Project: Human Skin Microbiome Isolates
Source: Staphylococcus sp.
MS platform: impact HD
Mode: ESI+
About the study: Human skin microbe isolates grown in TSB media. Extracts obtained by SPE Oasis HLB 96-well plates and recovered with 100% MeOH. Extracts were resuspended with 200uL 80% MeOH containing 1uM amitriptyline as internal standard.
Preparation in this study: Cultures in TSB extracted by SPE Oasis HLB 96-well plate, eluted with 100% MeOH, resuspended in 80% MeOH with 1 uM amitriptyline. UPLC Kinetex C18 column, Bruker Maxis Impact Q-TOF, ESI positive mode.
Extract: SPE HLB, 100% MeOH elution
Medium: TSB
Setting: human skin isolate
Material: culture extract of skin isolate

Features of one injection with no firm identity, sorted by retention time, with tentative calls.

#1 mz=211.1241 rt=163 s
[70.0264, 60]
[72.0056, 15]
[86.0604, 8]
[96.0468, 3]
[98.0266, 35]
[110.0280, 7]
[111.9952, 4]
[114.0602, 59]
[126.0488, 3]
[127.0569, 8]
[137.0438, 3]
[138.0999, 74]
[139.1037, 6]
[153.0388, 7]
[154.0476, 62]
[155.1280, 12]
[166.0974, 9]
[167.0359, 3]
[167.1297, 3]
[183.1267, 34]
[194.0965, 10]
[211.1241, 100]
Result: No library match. Formula: undetermined. Neutral losses: NH3 to 194.0965.

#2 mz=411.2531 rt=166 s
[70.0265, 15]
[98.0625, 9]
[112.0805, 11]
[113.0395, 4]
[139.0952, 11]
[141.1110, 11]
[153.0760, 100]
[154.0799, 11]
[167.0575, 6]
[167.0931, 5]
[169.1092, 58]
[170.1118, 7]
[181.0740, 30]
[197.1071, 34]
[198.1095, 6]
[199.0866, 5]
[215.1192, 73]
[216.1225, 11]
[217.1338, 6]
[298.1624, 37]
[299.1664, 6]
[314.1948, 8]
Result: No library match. Formula: undetermined. Small ions: 167.0931 C7H11N4O+, 153.0760 C5H13O5+.

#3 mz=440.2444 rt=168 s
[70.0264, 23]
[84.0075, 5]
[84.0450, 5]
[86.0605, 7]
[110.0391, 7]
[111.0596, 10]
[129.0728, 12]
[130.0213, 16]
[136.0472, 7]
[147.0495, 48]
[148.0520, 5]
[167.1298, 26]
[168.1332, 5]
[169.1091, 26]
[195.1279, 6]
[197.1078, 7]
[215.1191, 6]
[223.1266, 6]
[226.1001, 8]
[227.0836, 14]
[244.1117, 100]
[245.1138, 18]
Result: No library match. Formula: undetermined. Small ions: 86.0605 C4H8NO+, 84.0075 C3H2NO2+.

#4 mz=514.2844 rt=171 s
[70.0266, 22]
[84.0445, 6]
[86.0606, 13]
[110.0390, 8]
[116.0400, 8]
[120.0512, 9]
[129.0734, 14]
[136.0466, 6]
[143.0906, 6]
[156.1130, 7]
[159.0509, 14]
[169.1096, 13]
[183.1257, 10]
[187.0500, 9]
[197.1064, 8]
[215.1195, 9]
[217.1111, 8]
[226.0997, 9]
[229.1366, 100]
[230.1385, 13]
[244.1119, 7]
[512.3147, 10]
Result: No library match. Formula: undetermined. Small ions: 156.1130 C7H14N3O+, 84.0445 C4H6NO+.

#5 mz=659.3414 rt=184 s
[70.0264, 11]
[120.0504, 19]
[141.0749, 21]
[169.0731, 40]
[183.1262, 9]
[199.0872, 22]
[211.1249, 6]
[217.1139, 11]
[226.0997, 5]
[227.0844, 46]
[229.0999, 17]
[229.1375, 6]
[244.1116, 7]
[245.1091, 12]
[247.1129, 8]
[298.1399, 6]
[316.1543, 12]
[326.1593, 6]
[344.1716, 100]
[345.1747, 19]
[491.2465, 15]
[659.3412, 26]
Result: Best ion formula, uncertain: C32H47N6O9+. The call may need more than this one scan.
Ranked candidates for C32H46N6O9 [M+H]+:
CC(N)C(=O)N1CCCC1C(=O)NC(Cc1ccccc1)C(=O)N1CCCC1C(=O)NC(CCC(=O)O)C(=O)NC(C(=O)O)C(C)C (in silico) 0.15
something else 0.85
Assigned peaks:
169.0731: C8H11NO3+•
199.0872: C12H11N2O+
244.1116: C18H14N+
245.1091: C5H17N4O7+
298.1399: C13H20N3O5+
316.1543: C18H22NO4+
326.1593: C16H24NO6+
344.1716: C17H22N5O3+
491.2465: C19H35N6O9+ (loss of C13H12)
659.3412: precursor

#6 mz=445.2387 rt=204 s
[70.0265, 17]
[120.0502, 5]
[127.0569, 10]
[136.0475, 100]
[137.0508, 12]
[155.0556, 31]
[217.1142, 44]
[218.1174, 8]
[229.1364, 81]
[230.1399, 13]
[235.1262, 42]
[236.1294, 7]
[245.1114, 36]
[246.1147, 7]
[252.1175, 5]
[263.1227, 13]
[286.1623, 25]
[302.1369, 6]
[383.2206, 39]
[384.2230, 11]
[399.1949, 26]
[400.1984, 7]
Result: Likely magnesium adduct ion: MgC17H38N2O8Na+.

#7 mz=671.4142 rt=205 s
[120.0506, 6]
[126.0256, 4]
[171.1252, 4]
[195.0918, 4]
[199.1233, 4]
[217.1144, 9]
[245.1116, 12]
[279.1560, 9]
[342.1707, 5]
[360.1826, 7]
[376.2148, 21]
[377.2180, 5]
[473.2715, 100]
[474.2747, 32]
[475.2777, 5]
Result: Best ion formula, uncertain: C35H55N6O7+. The call may need more than this one scan.
Assigned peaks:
195.0918: C13H11N2+
245.1116: C8H15N5O4+•
360.1826: C21H22N5O+
376.2148: C24H28N2O2+•
473.2715: C20H37N6O7+ (loss of C15H18)

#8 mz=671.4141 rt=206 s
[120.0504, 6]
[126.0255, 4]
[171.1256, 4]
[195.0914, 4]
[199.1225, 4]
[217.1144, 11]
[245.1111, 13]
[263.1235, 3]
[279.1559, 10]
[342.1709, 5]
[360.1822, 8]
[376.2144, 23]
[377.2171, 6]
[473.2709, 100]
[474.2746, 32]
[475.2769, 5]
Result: Best ion formula, uncertain: C35H55N6O7+. The call may need more than this one scan.
Assigned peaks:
195.0914: C13H11N2+
245.1111: C8H15N5O4+•
360.1822: C21H22N5O+
473.2709: C20H37N6O7+ (loss of C15H18)

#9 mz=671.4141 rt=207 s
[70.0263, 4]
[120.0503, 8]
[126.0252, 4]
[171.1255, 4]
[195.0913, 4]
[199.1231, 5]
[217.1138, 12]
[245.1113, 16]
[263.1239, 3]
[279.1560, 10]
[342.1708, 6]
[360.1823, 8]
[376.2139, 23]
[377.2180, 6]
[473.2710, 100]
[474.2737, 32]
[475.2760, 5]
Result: Best ion formula, uncertain: C35H55N6O7+. The call may need more than this one scan.
Assigned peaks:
195.0913: C13H11N2+
199.1231: C13H15N2+
245.1113: C8H15N5O4+•
360.1823: C21H22N5O+
376.2139: C22H26N5O+
473.2710: C20H37N6O7+ (loss of C15H18)

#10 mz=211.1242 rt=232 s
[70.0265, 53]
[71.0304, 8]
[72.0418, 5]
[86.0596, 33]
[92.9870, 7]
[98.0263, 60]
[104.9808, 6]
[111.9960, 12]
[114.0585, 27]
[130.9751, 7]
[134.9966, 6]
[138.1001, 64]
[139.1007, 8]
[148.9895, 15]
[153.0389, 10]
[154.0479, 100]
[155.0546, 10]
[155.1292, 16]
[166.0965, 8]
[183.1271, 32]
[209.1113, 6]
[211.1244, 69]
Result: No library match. Formula: undetermined.

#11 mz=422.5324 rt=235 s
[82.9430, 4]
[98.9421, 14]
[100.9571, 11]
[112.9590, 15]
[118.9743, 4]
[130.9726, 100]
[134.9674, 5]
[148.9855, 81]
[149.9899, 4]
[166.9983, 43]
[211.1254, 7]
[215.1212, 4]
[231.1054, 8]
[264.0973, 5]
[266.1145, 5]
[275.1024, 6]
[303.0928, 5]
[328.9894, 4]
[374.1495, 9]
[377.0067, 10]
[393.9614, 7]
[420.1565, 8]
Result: Likely inorganic or metal-containing ion.

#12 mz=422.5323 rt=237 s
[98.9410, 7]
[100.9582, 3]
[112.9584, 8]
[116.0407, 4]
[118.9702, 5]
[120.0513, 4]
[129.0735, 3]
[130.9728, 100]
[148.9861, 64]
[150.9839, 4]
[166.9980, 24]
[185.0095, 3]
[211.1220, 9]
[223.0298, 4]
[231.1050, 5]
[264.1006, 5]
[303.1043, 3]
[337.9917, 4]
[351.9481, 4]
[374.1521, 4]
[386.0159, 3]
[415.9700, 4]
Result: Likely inorganic or metal-containing ion.

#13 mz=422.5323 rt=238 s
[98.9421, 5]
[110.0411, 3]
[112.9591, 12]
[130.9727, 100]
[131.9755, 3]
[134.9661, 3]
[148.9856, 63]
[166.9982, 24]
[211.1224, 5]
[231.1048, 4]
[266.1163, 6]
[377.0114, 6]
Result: Likely inorganic or metal-containing ion.

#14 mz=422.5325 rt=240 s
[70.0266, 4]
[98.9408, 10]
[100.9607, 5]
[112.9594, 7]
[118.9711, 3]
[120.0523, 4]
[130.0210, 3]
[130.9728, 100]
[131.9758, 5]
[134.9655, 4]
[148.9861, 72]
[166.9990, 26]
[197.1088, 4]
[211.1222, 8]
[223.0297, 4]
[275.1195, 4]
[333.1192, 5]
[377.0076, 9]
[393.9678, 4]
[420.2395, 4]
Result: Likely inorganic or metal-containing ion.

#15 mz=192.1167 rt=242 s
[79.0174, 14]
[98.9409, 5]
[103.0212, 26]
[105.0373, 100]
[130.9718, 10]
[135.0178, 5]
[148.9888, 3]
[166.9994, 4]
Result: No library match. Formula candidates: C7H18N3OS+ (61% of fragment height).

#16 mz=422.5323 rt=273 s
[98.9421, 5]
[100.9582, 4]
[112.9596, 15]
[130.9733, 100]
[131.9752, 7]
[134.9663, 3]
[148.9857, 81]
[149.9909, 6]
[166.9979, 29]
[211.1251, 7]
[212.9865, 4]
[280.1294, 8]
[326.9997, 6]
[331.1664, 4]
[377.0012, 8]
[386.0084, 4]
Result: Likely inorganic or metal-containing ion.

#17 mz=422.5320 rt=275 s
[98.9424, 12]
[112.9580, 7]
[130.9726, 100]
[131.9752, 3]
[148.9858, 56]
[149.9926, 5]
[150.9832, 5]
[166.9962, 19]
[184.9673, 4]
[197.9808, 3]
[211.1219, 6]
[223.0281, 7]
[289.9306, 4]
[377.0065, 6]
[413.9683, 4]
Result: Likely inorganic or metal-containing ion.

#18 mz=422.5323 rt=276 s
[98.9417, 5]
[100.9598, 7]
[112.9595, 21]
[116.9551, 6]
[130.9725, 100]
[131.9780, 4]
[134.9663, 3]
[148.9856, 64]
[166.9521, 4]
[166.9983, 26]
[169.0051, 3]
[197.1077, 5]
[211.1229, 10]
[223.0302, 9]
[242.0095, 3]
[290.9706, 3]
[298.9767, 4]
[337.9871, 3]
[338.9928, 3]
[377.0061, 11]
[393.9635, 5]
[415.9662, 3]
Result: Likely inorganic or metal-containing ion.

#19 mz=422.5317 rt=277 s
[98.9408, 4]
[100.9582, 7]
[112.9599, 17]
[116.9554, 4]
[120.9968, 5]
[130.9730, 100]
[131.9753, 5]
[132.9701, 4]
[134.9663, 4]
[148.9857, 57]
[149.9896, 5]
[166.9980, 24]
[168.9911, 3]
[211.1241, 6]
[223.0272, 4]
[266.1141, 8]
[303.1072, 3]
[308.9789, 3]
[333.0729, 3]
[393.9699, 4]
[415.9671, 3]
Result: Likely inorganic or metal-containing ion.

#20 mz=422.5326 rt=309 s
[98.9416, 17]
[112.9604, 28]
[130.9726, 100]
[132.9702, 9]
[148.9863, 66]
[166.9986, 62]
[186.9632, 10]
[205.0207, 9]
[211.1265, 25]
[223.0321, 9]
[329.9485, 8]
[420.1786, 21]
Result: Likely inorganic or metal-containing ion.

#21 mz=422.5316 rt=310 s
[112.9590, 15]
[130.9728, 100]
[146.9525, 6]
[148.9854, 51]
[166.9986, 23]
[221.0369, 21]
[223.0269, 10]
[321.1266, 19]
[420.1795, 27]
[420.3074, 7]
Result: Likely inorganic or metal-containing ion. This scan alone may not settle the call.

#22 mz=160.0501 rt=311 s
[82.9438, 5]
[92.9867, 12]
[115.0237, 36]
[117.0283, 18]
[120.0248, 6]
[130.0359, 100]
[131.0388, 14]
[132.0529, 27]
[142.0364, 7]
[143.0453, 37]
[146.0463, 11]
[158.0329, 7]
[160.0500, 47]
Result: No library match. Formula: undetermined. Small ions: 146.0463 C6H4N5+.
